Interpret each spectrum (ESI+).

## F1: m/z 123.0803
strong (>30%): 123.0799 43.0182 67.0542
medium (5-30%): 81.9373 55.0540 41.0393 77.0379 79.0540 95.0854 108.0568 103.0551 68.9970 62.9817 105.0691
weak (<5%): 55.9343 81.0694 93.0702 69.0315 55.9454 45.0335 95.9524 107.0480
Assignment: C8H11O+; most likely C8H10O as [M+H]+. No structure assigned.

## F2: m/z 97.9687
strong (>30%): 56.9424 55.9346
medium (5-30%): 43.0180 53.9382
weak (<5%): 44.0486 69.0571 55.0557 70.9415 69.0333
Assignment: Likely inorganic or metal-containing ion.

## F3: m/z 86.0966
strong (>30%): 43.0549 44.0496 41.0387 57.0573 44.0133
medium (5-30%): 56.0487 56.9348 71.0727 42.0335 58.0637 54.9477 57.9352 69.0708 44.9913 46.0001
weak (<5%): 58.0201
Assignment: Assigned ions: 44.0496 C2H6N+, 43.0549 C3H7+. C5H12N+; most likely C5H11N as [M+H]+. No structure assigned.
Ranked candidates for C5H11N [M+H]+: 1-propylaziridine, CCCN1CC1 0.05; 3-methylbutan-1-imine, CC(C)CC=N 0.05; pentan-2-imine, CCCC(C)=N 0.04; other 0.86

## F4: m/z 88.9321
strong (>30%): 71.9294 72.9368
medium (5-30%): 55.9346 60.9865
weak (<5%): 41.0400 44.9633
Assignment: Likely inorganic or metal-containing ion.

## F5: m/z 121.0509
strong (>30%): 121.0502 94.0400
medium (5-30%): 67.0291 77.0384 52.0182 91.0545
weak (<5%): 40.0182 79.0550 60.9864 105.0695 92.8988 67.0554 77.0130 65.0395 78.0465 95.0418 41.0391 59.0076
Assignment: [M+H]+ of C5H4N4; best candidate, uncertain: Purine, c1ncc2nc[nH]c2n1. This spectrum alone may not be enough to confirm it.
Ranked candidates for C5H4N4 [M+H]+: Purine, c1ncc2nc[nH]c2n1 0.59; other 0.41

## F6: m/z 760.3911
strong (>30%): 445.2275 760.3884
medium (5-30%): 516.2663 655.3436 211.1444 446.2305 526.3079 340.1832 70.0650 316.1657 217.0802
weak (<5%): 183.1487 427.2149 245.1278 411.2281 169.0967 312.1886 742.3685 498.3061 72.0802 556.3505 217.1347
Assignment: Main product ions: 655.3436 C33H47N6O8+, 516.2663 C22H38N5O9+, 211.1444 C11H19N2O2+. C33H58N7O11S+; most likely C33H57N7O11S as [M+H]+. No structure assigned. Class: Polypeptides.

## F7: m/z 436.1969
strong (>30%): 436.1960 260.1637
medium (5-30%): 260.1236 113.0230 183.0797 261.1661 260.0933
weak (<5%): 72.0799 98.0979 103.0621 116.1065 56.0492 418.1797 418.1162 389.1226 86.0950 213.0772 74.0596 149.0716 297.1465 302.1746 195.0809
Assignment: Main product ions: 260.1637 C16H22NO2+, 183.0797 C13H11O+, 113.0230 C5H5O3+. Best ion formula, uncertain: C22H30NO8+.

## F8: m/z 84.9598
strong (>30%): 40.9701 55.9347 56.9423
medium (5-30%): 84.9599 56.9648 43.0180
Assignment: Likely inorganic or metal-containing ion.

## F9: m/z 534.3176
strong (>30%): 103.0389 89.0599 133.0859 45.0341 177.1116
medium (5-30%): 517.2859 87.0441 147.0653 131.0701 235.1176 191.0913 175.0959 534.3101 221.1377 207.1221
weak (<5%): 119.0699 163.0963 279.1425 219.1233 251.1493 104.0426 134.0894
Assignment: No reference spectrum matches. Formula candidates: C26H49NO8P+ (score 0.12, explains 92%). By mass alone: 133.0859 C6H13O3+, 131.0701 C6H11O3+, 103.0389 C4H7O3+, 89.0599 C4H9O2+, 87.0441 C4H7O2+, 45.0341 C2H5O+.

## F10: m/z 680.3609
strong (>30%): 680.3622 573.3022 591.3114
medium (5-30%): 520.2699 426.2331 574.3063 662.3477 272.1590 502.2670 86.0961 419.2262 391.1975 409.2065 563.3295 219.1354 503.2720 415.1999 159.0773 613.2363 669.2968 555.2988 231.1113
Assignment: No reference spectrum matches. No formula scored well. Precursor loses H2O to 662.3477. By mass alone: 86.0961 C5H12N+.

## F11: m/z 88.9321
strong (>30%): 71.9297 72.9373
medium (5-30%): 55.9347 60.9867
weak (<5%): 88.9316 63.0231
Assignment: Likely inorganic or metal-containing ion.

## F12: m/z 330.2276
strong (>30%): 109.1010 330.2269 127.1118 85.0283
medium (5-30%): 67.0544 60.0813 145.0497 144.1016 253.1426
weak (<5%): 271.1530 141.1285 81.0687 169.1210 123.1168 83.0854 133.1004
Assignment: Fragment formulas: 145.0497 C6H9O4+, 127.1118 C8H15O+, 109.1010 C8H13+, 85.0283 C4H5O2+, 67.0544 C5H7+, 60.0813 C3H10N+. C17H32NO5+; most likely C17H31NO5 as [M+H]+. No structure assigned.

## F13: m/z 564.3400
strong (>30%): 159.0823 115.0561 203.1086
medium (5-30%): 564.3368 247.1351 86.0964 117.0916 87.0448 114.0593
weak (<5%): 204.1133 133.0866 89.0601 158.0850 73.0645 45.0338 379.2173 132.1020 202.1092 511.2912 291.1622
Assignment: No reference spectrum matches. No formula scored well. By mass alone: 117.0916 C6H13O2+, 86.0964 C5H12N+.

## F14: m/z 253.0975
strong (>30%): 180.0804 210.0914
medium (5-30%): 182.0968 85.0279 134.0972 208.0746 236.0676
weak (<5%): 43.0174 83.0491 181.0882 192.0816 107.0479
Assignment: Peaks explained: 210.0914 C14H12NO+, 208.0746 C14H10NO+, 182.0968 C13H12N+, 180.0804 C13H10N+, 85.0279 C4H5O2+. [M+H]+ of C15H12N2O2; best candidate, uncertain: Oxcarbazepine, NC(=O)N1c2ccccc2CC(=O)c2ccccc21. Class: Benzazepines.
Ranked candidates for C15H12N2O2 [M+H]+: Oxcarbazepine, NC(=O)N1c2ccccc2CC(=O)c2ccccc21 0.60; Carbamazepine-10,11-epoxide, NC(=O)N1c2ccccc2C2OC2c2ccccc21 0.19; other 0.21

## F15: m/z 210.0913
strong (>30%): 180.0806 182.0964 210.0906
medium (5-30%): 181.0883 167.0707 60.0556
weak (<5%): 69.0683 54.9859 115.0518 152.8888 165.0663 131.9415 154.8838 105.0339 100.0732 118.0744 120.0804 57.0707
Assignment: Fragment formulas: 182.0964 C13H12N+, 180.0806 C13H10N+. C14H12NO+; most likely C14H11NO as [M+H]+. No structure assigned.
Ranked candidates for C14H11NO [M+H]+: 9,10-dihydroacridine-9-carbaldehyde, O=CC1c2ccccc2Nc2ccccc21 0.13; 6,11-dihydrobenzo[b][1]benzazepin-5-one, O=C1Cc2ccccc2Nc2ccccc21 0.03; other 0.84

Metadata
Organism or sample type: Homo sapiens
Acquired on: 6545 Q-TOF LC/MS
Dose: 50 uL injection
Study: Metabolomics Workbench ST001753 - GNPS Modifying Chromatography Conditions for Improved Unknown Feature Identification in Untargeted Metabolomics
Tags: GNPS
Repository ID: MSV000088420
